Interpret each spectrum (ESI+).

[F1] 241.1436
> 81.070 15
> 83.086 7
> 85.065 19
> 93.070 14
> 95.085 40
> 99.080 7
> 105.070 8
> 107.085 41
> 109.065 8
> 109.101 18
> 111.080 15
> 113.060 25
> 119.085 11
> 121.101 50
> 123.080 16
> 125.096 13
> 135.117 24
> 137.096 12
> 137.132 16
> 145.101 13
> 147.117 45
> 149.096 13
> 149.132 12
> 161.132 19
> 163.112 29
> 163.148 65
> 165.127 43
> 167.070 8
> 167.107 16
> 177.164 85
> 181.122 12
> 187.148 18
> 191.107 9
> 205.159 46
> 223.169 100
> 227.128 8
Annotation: C13H21O4+; most likely C13H20O4 as [M+H]+. No structure assigned. (p = 0.79). Retention 8.7 min.
Peak formulas, by exact mass: 227.128 = C12H19O4+ (loss of CH2); 191.107 = C12H15O2+ (loss of CH6O2); 181.122 = C11H17O2+ (loss of C2H4O2); 167.107 = C10H15O2+ (loss of C3H6O2); 167.070 = C9H11O3+ (loss of C4H10O); 165.127 = C11H17O+ (loss of C2H4O3); 163.148 = C12H19+ (loss of CH2O4); 163.112 = C11H15O+ (loss of C2H6O3); 161.132 = C12H17+ (loss of CH4O4); 149.132 = C11H17+ (loss of C2H4O4); 149.096 = C10H13O+ (loss of C3H8O3); 147.117 = C11H15+ (loss of C2H6O4); 145.101 = C11H13+ (loss of C2H8O4); 137.132 = C10H17+ (loss of C3H4O4); 135.117 = C10H15+ (loss of C3H6O4); 125.096 = C8H13O+ (loss of C5H8O3); 119.085 = C9H11+ (loss of C4H10O4); 113.060 = C6H9O2+ (loss of C7H12O2); 111.080 = C7H11O+ (loss of C6H10O3); 109.101 = C8H13+ (loss of C5H8O4); 109.065 = C7H9O+ (loss of C6H12O3); 107.085 = C8H11+ (loss of C5H10O4); 105.070 = C8H9+ (loss of C5H12O4); 99.080 = C6H11O+ (loss of C7H10O3); 95.085 = C7H11+ (loss of C6H10O4); 93.070 = C7H9+ (loss of C6H12O4); 85.065 = C5H9O+ (loss of C8H12O3); 83.086 = C6H11+ (loss of C7H10O4); 81.070 = C6H9+ (loss of C7H12O4)

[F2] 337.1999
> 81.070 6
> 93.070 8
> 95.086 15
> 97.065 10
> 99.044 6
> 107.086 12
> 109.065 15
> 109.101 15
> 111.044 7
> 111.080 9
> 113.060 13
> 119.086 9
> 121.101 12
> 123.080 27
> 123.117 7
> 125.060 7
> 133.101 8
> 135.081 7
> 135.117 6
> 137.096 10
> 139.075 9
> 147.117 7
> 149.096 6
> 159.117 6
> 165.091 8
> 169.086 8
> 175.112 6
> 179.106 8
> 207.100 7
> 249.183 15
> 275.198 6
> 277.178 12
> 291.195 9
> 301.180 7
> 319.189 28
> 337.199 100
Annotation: Ion formula C19H29O5+; adduct and structure open. This ion alone may not settle the call. (p = 0.96). Retention 8.7 min.
Peak formulas, by exact mass: 337.199 = C19H29O5+ precursor; 301.180 = C19H25O3+ (loss of 2 H2O); 291.195 = C18H27O3+ (loss of CH2O2); 179.106 = C11H15O2+ (loss of C8H14O3); 175.112 = C12H15O+ (loss of C7H14O4); 169.086 = C9H13O3+ (loss of C10H16O2); 165.091 = C10H13O2+ (loss of C9H16O3); 159.117 = C12H15+ (loss of C7H14O5); 149.096 = C10H13O+ (loss of C9H16O4); 147.117 = C11H15+ (loss of C8H14O5); 139.075 = C8H11O2+ (loss of C11H18O3); 135.117 = C10H15+; 135.081 = C9H11O+; 133.101 = C10H13+; 125.060 = C7H9O2+; 123.117 = C9H15+; 119.086 = C9H11+; 113.060 = C6H9O2+; 111.080 = C7H11O+; 111.044 = C6H7O2+; 109.101 = C8H13+; 109.065 = C7H9O+; 107.086 = C8H11+; 99.044 = C5H7O2+; 97.065 = C6H9O+; 95.086 = C7H11+; 93.070 = C7H9+; 81.070 = C6H9+

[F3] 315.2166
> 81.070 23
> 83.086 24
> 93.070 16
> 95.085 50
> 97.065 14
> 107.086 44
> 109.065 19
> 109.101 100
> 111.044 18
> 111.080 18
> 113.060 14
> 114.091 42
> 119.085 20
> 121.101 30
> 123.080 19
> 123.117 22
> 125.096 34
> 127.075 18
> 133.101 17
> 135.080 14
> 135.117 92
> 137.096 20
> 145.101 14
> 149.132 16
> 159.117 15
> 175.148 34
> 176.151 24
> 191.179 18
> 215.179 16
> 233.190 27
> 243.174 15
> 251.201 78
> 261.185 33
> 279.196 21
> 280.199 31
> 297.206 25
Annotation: C17H31O5+; most likely C17H30O5 as [M+H]+. No structure assigned. (p = 0.89). Retention 8.7 min.
Peak formulas, by exact mass: 297.206 = C17H29O4+ (loss of H2O); 279.196 = C17H27O3+ (loss of 2 H2O); 261.185 = C17H25O2+ (loss of 3 H2O); 251.201 = C16H27O2+ (loss of CH2O2 + H2O); 243.174 = C17H23O+ (loss of H8O4); 233.190 = C16H25O+ (loss of CH6O4); 215.179 = C16H23+ (loss of CH8O5); 191.179 = C14H23+ (loss of C3H8O5); 159.117 = C12H15+ (loss of C5H16O5); 149.132 = C11H17+ (loss of C6H14O5); 145.101 = C11H13+ (loss of C6H18O5); 135.117 = C10H15+ (loss of C7H16O5); 135.080 = C9H11O+ (loss of C8H20O4); 133.101 = C10H13+ (loss of C7H18O5); 127.075 = C7H11O2+ (loss of C10H20O3); 125.096 = C8H13O+ (loss of C9H18O4); 123.117 = C9H15+ (loss of C8H16O5); 119.085 = C9H11+ (loss of C8H20O5); 113.060 = C6H9O2+; 111.080 = C7H11O+; 111.044 = C6H7O2+; 109.101 = C8H13+; 109.065 = C7H9O+; 107.086 = C8H11+; 97.065 = C6H9O+; 95.085 = C7H11+; 93.070 = C7H9+; 83.086 = C6H11+; 81.070 = C6H9+

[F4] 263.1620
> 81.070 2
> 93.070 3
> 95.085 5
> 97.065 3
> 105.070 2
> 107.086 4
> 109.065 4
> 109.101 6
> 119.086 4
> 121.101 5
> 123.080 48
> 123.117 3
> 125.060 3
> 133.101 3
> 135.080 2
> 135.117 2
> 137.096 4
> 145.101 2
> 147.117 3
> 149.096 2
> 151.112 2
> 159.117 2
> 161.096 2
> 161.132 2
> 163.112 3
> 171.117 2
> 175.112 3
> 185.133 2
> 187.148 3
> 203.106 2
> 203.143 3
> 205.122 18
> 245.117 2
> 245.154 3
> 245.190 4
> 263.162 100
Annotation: C14H24NaO3+; most likely C14H24O3 as [M+Na]+. No structure assigned. This ion alone may not settle the call. (p = 0.79). Retention 8.8 min.
Peak formulas, by exact mass: 263.162 = C14H24NaO3+ precursor; 203.143 = C14H19O+ (loss of H5NaO2); 187.148 = C14H19+ (loss of H5NaO3); 185.133 = C14H17+ (loss of H7NaO3); 175.112 = C12H15O+ (loss of C2H9NaO2); 171.117 = C13H15+ (loss of CH9NaO3); 163.112 = C11H15O+ (loss of C3H9NaO2); 161.132 = C12H17+ (loss of C2H7NaO3); 161.096 = C11H13O+ (loss of C3H11NaO2); 159.117 = C12H15+ (loss of C2H9NaO3); 149.096 = C10H13O+ (loss of C4H11NaO2); 147.117 = C11H15+ (loss of C3H9NaO3); 145.101 = C11H13+ (loss of C3H11NaO3); 135.080 = C9H11O+ (loss of C5H13NaO2); 133.101 = C10H13+ (loss of C4H11NaO3); 125.060 = C7H9O2+ (loss of C7H15NaO); 123.117 = C9H15+ (loss of C5H9NaO3); 119.086 = C9H11+ (loss of C5H13NaO3); 109.101 = C8H13+ (loss of C6H11NaO3); 109.065 = C7H9O+ (loss of C7H15NaO2); 107.086 = C8H11+ (loss of C6H13NaO3); 105.070 = C8H9+ (loss of C6H15NaO3); 97.065 = C6H9O+ (loss of C8H15NaO2); 95.085 = C7H11+ (loss of C7H13NaO3); 93.070 = C7H9+ (loss of C7H15NaO3); 81.070 = C6H9+ (loss of C8H15NaO3)

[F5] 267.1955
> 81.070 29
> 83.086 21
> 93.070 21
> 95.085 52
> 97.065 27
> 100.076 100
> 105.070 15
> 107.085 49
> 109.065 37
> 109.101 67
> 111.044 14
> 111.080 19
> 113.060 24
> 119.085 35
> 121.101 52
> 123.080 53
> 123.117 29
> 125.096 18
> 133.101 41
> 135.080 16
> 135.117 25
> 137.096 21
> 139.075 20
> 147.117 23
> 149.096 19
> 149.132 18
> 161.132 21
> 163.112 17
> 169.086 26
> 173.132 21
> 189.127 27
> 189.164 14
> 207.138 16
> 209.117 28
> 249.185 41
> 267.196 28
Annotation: Ion formula C16H27O3+; adduct and structure open. (p = 1.00). Retention 8.8 min.
Peak formulas, by exact mass: 267.196 = C16H27O3+ precursor; 249.185 = C16H25O2+ (loss of H2O); 209.117 = C12H17O3+ (loss of C4H10); 207.138 = C13H19O2+ (loss of C3H8O); 189.164 = C14H21+ (loss of C2H6O3); 189.127 = C13H17O+ (loss of C3H10O2); 173.132 = C13H17+ (loss of C3H10O3); 169.086 = C9H13O3+ (loss of C7H14); 163.112 = C11H15O+ (loss of C5H12O2); 161.132 = C12H17+ (loss of C4H10O3); 149.132 = C11H17+ (loss of C5H10O3); 149.096 = C10H13O+ (loss of C6H14O2); 147.117 = C11H15+ (loss of C5H12O3); 139.075 = C8H11O2+ (loss of C8H16O); 135.117 = C10H15+ (loss of C6H12O3); 135.080 = C9H11O+ (loss of C7H16O2); 133.101 = C10H13+ (loss of C6H14O3); 125.096 = C8H13O+ (loss of C8H14O2); 123.117 = C9H15+ (loss of C7H12O3); 119.085 = C9H11+ (loss of C7H16O3); 113.060 = C6H9O2+ (loss of C10H18O); 111.080 = C7H11O+ (loss of C9H16O2); 111.044 = C6H7O2+ (loss of C10H20O); 109.101 = C8H13+ (loss of C8H14O3); 109.065 = C7H9O+ (loss of C9H18O2); 107.085 = C8H11+ (loss of C8H16O3); 105.070 = C8H9+ (loss of C8H18O3); 97.065 = C6H9O+ (loss of C10H18O2); 95.085 = C7H11+ (loss of C9H16O3); 93.070 = C7H9+ (loss of C9H18O3); 83.086 = C6H11+ (loss of C10H16O3); 81.070 = C6H9+ (loss of C10H18O3)

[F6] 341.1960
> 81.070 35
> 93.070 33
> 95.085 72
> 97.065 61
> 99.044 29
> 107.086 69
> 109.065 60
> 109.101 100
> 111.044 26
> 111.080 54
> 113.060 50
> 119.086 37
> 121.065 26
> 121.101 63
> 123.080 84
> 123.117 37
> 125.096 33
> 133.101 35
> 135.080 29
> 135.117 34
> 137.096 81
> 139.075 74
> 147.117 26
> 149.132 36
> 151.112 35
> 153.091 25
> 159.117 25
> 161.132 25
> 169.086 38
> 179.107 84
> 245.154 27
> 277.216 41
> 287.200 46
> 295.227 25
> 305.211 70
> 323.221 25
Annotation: Best ion formula, uncertain: C18H29O6+. (p = 0.78). Retention 8.8 min.
Peak formulas, by exact mass: 245.154 = C16H21O2+ (loss of C2H8O4); 179.107 = C11H15O2+ (loss of C7H14O4); 169.086 = C9H13O3+ (loss of C9H16O3); 161.132 = C12H17+ (loss of C6H12O6); 159.117 = C12H15+ (loss of C6H14O6); 153.091 = C9H13O2+ (loss of C9H16O4); 151.112 = C10H15O+ (loss of C8H14O5); 149.132 = C11H17+ (loss of C7H12O6); 147.117 = C11H15+ (loss of C7H14O6); 139.075 = C8H11O2+; 135.117 = C10H15+; 135.080 = C9H11O+; 133.101 = C10H13+; 125.096 = C8H13O+; 123.117 = C9H15+; 121.065 = C8H9O+; 119.086 = C9H11+; 113.060 = C6H9O2+; 111.080 = C7H11O+; 111.044 = C6H7O2+; 109.101 = C8H13+; 109.065 = C7H9O+; 107.086 = C8H11+; 99.044 = C5H7O2+; 97.065 = C6H9O+; 95.085 = C7H11+; 93.070 = C7H9+; 81.070 = C6H9+

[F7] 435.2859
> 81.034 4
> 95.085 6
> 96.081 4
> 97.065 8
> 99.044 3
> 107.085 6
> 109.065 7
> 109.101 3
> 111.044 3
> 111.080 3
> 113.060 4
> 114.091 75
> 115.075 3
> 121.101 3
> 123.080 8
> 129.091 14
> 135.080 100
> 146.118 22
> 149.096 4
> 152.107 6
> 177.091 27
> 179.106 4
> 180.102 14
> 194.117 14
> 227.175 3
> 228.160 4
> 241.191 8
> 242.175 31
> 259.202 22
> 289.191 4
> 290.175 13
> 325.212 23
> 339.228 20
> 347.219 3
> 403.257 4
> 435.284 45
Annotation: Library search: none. Tentative formulas, best first: C24H39N2O5+ (score 0.32, explains 98%). By mass alone: 152.107 C9H14NO+, 146.118 C7H16NO2+, 135.080 C9H11O+, 129.091 C7H13O2+, 114.091 C6H12NO+, 109.065 C7H9O+, 107.085 C8H11+, 97.065 C6H9O+, 95.085 C7H11+. Retention 8.9 min.

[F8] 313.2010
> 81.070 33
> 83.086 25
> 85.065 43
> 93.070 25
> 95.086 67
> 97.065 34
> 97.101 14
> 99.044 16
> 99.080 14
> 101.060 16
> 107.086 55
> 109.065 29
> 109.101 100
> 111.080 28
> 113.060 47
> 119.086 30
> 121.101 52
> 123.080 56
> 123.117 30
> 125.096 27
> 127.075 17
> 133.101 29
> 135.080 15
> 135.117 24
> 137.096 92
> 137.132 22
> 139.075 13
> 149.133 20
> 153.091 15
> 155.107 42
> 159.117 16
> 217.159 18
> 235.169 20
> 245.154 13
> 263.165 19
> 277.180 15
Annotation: C17H29O5+; most likely C17H28O5 as [M+H]+. No structure assigned. (p = 0.83). Retention 8.9 min.
Peak formulas, by exact mass: 277.180 = C17H25O3+ (loss of 2 H2O); 263.165 = C16H23O3+ (loss of CH6O2); 245.154 = C16H21O2+ (loss of CH8O3); 235.169 = C15H23O2+ (loss of C2H6O3); 217.159 = C15H21O+ (loss of C2H8O4); 159.117 = C12H15+ (loss of C5H14O5); 155.107 = C9H15O2+ (loss of C8H14O3); 153.091 = C9H13O2+ (loss of C8H16O3); 149.133 = C11H17+ (loss of C6H12O5); 139.075 = C8H11O2+ (loss of C9H18O3); 137.132 = C10H17+ (loss of C7H12O5); 135.117 = C10H15+ (loss of C7H14O5); 135.080 = C9H11O+ (loss of C8H18O4); 133.101 = C10H13+ (loss of C7H16O5); 127.075 = C7H11O2+ (loss of C10H18O3); 125.096 = C8H13O+ (loss of C9H16O4); 123.117 = C9H15+ (loss of C8H14O5); 119.086 = C9H11+ (loss of C8H18O5); 113.060 = C6H9O2+; 111.080 = C7H11O+; 109.101 = C8H13+; 109.065 = C7H9O+; 107.086 = C8H11+; 101.060 = C5H9O2+; 99.080 = C6H11O+; 99.044 = C5H7O2+; 97.101 = C7H13+; 97.065 = C6H9O+; 95.086 = C7H11+; 93.070 = C7H9+; 85.065 = C5H9O+; 83.086 = C6H11+; 81.070 = C6H9+

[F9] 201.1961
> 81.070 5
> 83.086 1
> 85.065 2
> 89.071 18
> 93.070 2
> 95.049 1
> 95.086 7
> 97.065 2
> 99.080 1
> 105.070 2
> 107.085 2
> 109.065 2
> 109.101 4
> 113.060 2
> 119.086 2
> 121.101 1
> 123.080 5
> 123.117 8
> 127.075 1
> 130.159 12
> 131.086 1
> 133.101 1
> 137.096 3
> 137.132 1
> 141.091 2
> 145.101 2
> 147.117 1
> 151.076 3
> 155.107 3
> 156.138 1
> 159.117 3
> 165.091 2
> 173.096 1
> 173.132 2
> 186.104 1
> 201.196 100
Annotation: C11H25N2O+; most likely C11H24N2O as [M+H]+. No structure assigned. This scan alone may not settle the call. (p = 0.82). Retention 8.9 min.
Peak formulas, by exact mass: 201.196 = C11H25N2O+ precursor; 156.138 = C9H18NO+ (loss of C2H7N); 137.132 = C10H17+ (loss of CH8N2O); 130.159 = C8H20N+ (loss of C3H5NO); 123.117 = C9H15+ (loss of C2H10N2O); 109.101 = C8H13+ (loss of C3H12N2O); 109.065 = C7H9O+ (loss of C4H16N2); 107.085 = C8H11+ (loss of C3H14N2O); 105.070 = C8H9+ (loss of C3H16N2O); 99.080 = C6H11O+ (loss of C5H14N2); 97.065 = C6H9O+ (loss of C5H16N2); 95.086 = C7H11+ (loss of C4H14N2O); 95.049 = C6H7O+ (loss of C5H18N2); 93.070 = C7H9+ (loss of C4H16N2O); 89.071 = C3H9N2O+ (loss of C8H16); 85.065 = C5H9O+ (loss of C6H16N2); 83.086 = C6H11+ (loss of C5H14N2O); 81.070 = C6H9+ (loss of C5H16N2O)

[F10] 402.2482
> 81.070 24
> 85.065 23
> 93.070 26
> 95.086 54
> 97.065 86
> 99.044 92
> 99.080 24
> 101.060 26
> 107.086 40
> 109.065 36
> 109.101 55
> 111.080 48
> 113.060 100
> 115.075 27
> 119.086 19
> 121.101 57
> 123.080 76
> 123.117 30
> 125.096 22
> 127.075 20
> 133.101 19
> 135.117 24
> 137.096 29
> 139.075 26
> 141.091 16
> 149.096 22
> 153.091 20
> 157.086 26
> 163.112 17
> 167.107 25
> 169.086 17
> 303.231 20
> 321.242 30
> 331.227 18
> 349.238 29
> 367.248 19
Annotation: Best ion formula, uncertain: C20H36NO7+. (p = 0.80). Retention 9.0 min.
Peak formulas, by exact mass: 169.086 = C9H13O3+; 167.107 = C10H15O2+; 163.112 = C11H15O+; 157.086 = C8H13O3+; 153.091 = C9H13O2+; 149.096 = C10H13O+; 141.091 = C8H13O2+; 139.075 = C8H11O2+; 135.117 = C10H15+; 133.101 = C10H13+; 127.075 = C7H11O2+; 125.096 = C8H13O+; 123.117 = C9H15+; 119.086 = C9H11+; 115.075 = C6H11O2+; 113.060 = C6H9O2+; 111.080 = C7H11O+; 109.101 = C8H13+; 109.065 = C7H9O+; 107.086 = C8H11+; 101.060 = C5H9O2+; 99.080 = C6H11O+; 99.044 = C5H7O2+; 97.065 = C6H9O+; 95.086 = C7H11+; 93.070 = C7H9+; 85.065 = C5H9O+; 81.070 = C6H9+

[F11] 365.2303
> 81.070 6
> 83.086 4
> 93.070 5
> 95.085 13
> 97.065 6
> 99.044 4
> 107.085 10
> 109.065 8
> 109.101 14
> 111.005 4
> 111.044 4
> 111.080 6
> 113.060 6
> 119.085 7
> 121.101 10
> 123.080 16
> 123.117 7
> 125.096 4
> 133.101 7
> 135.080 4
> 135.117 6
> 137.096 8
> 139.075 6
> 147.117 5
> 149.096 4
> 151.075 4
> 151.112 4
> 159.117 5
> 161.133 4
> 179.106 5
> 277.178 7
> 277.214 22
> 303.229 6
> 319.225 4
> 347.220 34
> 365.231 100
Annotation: Best ion formula, uncertain: C19H34NaO5+. (p = 0.54). Retention 9.7 min.
Chance of each structure for C19H34O5 [M+Na]+: CCC1OC(=O)CC(O)C(C)C(O)C(C)CCC(=O)C(C)CC1C (0.13); CC1CCCC(O)CCCOC(=O)CC(O)C(C)(C)C(=O)C(C)C1 (0.08); CC1CCCOC(=O)CC(O)C(C)C(=O)C(C)C(O)C(C)CCC1 (0.03); not listed (0.76)
Peak formulas, by exact mass: 365.231 = C19H34NaO5+ precursor; 347.220 = C19H32NaO4+ (loss of H2O); 303.229 = C18H32NaO2+ (loss of CH2O3); 277.214 = C16H30NaO2+ (loss of C3H4O3); 277.178 = C15H26NaO3+ (loss of C4H8O2); 179.106 = C11H15O2+ (loss of C8H19NaO3); 161.133 = C12H17+; 159.117 = C12H15+; 151.112 = C10H15O+; 151.075 = C9H11O2+; 149.096 = C10H13O+; 147.117 = C11H15+; 139.075 = C8H11O2+; 135.117 = C10H15+; 135.080 = C9H11O+; 133.101 = C10H13+; 125.096 = C8H13O+; 123.117 = C9H15+; 119.085 = C9H11+; 113.060 = C6H9O2+; 111.080 = C7H11O+; 111.044 = C6H7O2+; 111.005 = C3H4NaO3+; 109.101 = C8H13+; 109.065 = C7H9O+; 107.085 = C8H11+; 99.044 = C5H7O2+; 97.065 = C6H9O+; 95.085 = C7H11+; 93.070 = C7H9+; 83.086 = C6H11+; 81.070 = C6H9+

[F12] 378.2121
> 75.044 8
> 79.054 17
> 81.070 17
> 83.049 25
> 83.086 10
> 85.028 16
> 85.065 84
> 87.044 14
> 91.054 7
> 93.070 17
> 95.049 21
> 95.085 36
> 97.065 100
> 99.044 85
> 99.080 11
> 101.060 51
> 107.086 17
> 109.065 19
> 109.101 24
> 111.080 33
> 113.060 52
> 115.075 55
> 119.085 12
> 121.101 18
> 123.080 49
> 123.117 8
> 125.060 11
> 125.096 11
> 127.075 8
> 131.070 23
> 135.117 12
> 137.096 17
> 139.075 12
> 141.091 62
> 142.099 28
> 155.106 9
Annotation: Best ion formula, uncertain: C17H32NO8+. (p = 0.59). Retention 9.7 min.
Peak formulas, by exact mass: 155.106 = C9H15O2+; 141.091 = C8H13O2+; 139.075 = C8H11O2+; 135.117 = C10H15+; 131.070 = C6H11O3+; 127.075 = C7H11O2+; 125.096 = C8H13O+; 125.060 = C7H9O2+; 123.117 = C9H15+; 119.085 = C9H11+; 115.075 = C6H11O2+; 113.060 = C6H9O2+; 111.080 = C7H11O+; 109.101 = C8H13+; 109.065 = C7H9O+; 107.086 = C8H11+; 101.060 = C5H9O2+; 99.080 = C6H11O+; 99.044 = C5H7O2+; 97.065 = C6H9O+; 95.085 = C7H11+; 95.049 = C6H7O+; 93.070 = C7H9+; 91.054 = C7H7+; 87.044 = C4H7O2+; 85.065 = C5H9O+; 85.028 = C4H5O2+; 83.086 = C6H11+; 83.049 = C5H7O+; 81.070 = C6H9+; 79.054 = C6H7+; 75.044 = C3H7O2+

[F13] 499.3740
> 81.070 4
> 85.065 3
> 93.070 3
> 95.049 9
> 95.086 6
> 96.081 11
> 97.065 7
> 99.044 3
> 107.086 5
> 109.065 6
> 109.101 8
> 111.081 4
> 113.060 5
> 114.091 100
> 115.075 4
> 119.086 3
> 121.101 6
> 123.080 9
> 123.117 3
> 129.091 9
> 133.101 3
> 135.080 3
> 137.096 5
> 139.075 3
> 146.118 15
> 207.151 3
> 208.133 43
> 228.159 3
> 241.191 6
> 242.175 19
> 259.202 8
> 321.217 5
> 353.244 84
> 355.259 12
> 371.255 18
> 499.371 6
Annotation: C27H51N2O6+; most likely C27H50N2O6 as [M+H]+. No structure assigned. (p = 0.83). Retention 9.7 min.
Peak formulas, by exact mass: 499.371 = C27H51N2O6+ precursor; 371.255 = C19H35N2O5+ (loss of C8H16O); 355.259 = C19H35N2O4+ (loss of C8H16O2); 353.244 = C19H33N2O4+ (loss of C8H18O2); 259.202 = C13H27N2O3+; 242.175 = C13H24NO3+; 241.191 = C13H25N2O2+; 208.133 = C12H18NO2+; 146.118 = C7H16NO2+; 129.091 = C7H13O2+; 115.075 = C6H11O2+; 114.091 = C6H12NO+; 113.060 = C6H9O2+; 111.081 = C7H11O+; 109.101 = C8H13+; 109.065 = C7H9O+; 107.086 = C8H11+; 97.065 = C6H9O+; 96.081 = C6H10N+; 95.086 = C7H11+; 95.049 = C6H7O+

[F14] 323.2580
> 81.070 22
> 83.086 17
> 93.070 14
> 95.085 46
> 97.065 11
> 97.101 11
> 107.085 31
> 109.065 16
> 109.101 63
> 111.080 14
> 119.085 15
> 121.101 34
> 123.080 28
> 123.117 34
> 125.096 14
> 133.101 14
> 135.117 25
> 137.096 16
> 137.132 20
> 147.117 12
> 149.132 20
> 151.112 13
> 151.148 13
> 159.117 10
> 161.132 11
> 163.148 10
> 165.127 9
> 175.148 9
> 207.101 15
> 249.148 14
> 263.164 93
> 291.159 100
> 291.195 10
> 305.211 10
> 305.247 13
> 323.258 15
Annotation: Ion formula C20H35O3+; adduct and structure open. (p = 1.00). Retention 10.2 min.
Peak formulas, by exact mass: 323.258 = C20H35O3+ precursor; 305.247 = C20H33O2+ (loss of H2O); 175.148 = C13H19+ (loss of C7H16O3); 165.127 = C11H17O+ (loss of C9H18O2); 163.148 = C12H19+ (loss of C8H16O3); 161.132 = C12H17+ (loss of C8H18O3); 159.117 = C12H15+ (loss of C8H20O3); 151.148 = C11H19+ (loss of C9H16O3); 151.112 = C10H15O+ (loss of C10H20O2); 149.132 = C11H17+ (loss of C9H18O3); 147.117 = C11H15+ (loss of C9H20O3); 137.132 = C10H17+ (loss of C10H18O3); 135.117 = C10H15+ (loss of C10H20O3); 133.101 = C10H13+ (loss of C10H22O3); 125.096 = C8H13O+ (loss of C12H22O2); 123.117 = C9H15+; 119.085 = C9H11+; 111.080 = C7H11O+; 109.101 = C8H13+; 109.065 = C7H9O+; 107.085 = C8H11+; 97.101 = C7H13+; 97.065 = C6H9O+; 95.085 = C7H11+; 93.070 = C7H9+; 83.086 = C6H11+; 81.070 = C6H9+

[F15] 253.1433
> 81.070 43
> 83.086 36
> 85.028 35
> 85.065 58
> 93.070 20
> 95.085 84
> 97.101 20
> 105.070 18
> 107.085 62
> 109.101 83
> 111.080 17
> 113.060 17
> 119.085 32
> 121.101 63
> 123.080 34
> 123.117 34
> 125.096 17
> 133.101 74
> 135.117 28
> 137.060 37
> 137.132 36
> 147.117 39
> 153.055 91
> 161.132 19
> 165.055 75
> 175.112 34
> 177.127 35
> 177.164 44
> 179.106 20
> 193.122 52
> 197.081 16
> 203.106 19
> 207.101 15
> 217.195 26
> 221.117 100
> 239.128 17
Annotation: C14H21O4+; most likely C14H20O4 as [M+H]+. No structure assigned. (p = 0.85). Retention 10.3 min.
Peak formulas, by exact mass: 239.128 = C13H19O4+ (loss of CH2); 221.117 = C13H17O3+ (loss of CH4O); 207.101 = C12H15O3+ (loss of C2H6O); 203.106 = C13H15O2+ (loss of CH6O2); 197.081 = C10H13O4+ (loss of C4H8); 193.122 = C12H17O2+ (loss of C2H4O2); 179.106 = C11H15O2+ (loss of C3H6O2); 177.127 = C12H17O+ (loss of C2H4O3); 175.112 = C12H15O+ (loss of C2H6O3); 165.055 = C9H9O3+ (loss of C5H12O); 161.132 = C12H17+ (loss of C2H4O4); 153.055 = C8H9O3+ (loss of C6H12O); 147.117 = C11H15+ (loss of C3H6O4); 137.132 = C10H17+ (loss of C4H4O4); 137.060 = C8H9O2+ (loss of C6H12O2); 135.117 = C10H15+ (loss of C4H6O4); 133.101 = C10H13+ (loss of C4H8O4); 125.096 = C8H13O+ (loss of C6H8O3); 123.117 = C9H15+ (loss of C5H6O4); 119.085 = C9H11+ (loss of C5H10O4); 113.060 = C6H9O2+ (loss of C8H12O2); 111.080 = C7H11O+ (loss of C7H10O3); 109.101 = C8H13+ (loss of C6H8O4); 107.085 = C8H11+ (loss of C6H10O4); 105.070 = C8H9+ (loss of C6H12O4); 97.101 = C7H13+ (loss of C7H8O4); 95.085 = C7H11+ (loss of C7H10O4); 93.070 = C7H9+ (loss of C7H12O4); 85.065 = C5H9O+ (loss of C9H12O3); 85.028 = C4H5O2+ (loss of C10H16O2); 83.086 = C6H11+ (loss of C8H10O4); 81.070 = C6H9+ (loss of C8H12O4)

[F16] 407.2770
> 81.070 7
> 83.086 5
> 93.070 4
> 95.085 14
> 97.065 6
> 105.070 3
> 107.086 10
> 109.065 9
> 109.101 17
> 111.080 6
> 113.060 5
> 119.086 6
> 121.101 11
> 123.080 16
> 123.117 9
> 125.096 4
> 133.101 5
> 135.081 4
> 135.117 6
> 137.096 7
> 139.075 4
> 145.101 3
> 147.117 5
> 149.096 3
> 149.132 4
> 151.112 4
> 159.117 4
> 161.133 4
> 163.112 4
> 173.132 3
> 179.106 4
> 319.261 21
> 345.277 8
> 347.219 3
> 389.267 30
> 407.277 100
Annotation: C22H40NaO5+; most likely C22H40O5 as [M+Na]+. No structure assigned. This ion alone may not settle the call. (p = 0.81). Retention 10.3 min.
Peak formulas, by exact mass: 407.277 = C22H40NaO5+ precursor; 389.267 = C22H38NaO4+ (loss of H2O); 347.219 = C19H32NaO4+ (loss of C3H8O); 345.277 = C21H38NaO2+ (loss of CH2O3); 319.261 = C19H36NaO2+ (loss of C3H4O3); 179.106 = C11H15O2+; 173.132 = C13H17+; 163.112 = C11H15O+; 161.133 = C12H17+; 159.117 = C12H15+; 151.112 = C10H15O+; 149.132 = C11H17+; 149.096 = C10H13O+; 147.117 = C11H15+; 145.101 = C11H13+; 139.075 = C8H11O2+; 135.117 = C10H15+; 135.081 = C9H11O+; 133.101 = C10H13+; 125.096 = C8H13O+; 123.117 = C9H15+; 119.086 = C9H11+; 113.060 = C6H9O2+; 111.080 = C7H11O+; 109.101 = C8H13+; 109.065 = C7H9O+; 107.086 = C8H11+; 105.070 = C8H9+; 97.065 = C6H9O+; 95.085 = C7H11+; 93.070 = C7H9+; 83.086 = C6H11+; 81.070 = C6H9+

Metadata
Source given for the study: environmental samples
MS platform: Q Exactive
Material: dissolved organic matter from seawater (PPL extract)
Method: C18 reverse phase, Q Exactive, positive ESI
Extract: solid phase extraction (PPL), methanol
Data set: Lab ETNP 2017 and 2018
Keywords: DOM, marine metabolomes
Repository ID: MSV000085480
